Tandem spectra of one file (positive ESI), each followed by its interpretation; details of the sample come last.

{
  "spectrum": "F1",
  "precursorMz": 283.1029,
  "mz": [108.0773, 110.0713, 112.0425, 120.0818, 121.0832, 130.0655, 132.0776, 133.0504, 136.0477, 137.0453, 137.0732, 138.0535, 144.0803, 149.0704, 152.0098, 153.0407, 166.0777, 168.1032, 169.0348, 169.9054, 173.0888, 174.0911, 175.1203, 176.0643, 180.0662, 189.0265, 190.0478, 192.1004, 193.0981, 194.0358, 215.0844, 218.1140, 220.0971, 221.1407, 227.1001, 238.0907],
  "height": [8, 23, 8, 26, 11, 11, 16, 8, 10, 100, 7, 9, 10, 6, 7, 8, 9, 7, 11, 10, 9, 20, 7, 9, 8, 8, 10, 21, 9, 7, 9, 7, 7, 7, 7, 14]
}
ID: Losses from the precursor: C6H10O4 to 137.0453. Fragments with one fitting formula: 144.0803 C10H10N+, 130.0655 C9H8N+, 110.0713 C5H8N3+. Candidate ion formulas, none certain: C11H15N4O5+ (55% of fragment height). Eluted at 0.5 min.

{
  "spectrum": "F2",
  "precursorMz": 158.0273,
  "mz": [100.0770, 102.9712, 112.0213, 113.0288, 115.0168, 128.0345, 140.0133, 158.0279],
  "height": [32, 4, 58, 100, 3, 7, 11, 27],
  "label": ["", "", "C5H6NS+ loss of CH2O2", "", "", "", "", "C6H8NO2S+ precursor"]
}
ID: [M+H]+ of C6H7NO2S, probably Cc1ncsc1CC(=O)O. Estimated probability 0.72. Eluted at 0.6 min.
Structure candidates for C6H7NO2S [M+H]+, most likely first: Cc1ncsc1CC(=O)O: 0.72 | not listed: 0.28

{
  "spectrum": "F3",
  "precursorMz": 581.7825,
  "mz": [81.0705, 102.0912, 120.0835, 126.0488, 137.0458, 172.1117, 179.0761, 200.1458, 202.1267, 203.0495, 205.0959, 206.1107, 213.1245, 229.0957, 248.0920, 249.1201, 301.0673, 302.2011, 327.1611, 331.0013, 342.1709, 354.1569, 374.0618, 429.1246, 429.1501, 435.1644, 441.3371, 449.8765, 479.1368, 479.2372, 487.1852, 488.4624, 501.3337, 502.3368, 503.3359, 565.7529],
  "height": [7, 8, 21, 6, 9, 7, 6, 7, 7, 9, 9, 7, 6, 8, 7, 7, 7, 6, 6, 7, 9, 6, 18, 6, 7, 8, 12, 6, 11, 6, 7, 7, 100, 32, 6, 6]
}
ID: Fragments with one fitting formula: 172.1117 C12H14N+, 137.0458 C5H5N4O+, 102.0912 C5H12NO+, 81.0705 C6H9+. Eluted at 2.7 min.

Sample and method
Organism or sample type: Mus musculus
Instrument: impact
Sample: material: caecum tissue; health: healthy; extract: methanol-water (1:1); method: C18 RP-UHPLC, Bruker Maxis Impact, positive ESI
Data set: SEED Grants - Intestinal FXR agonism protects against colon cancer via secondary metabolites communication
Tags: SEED Grants, Mouse, GNPS, Metabolomics
MassIVE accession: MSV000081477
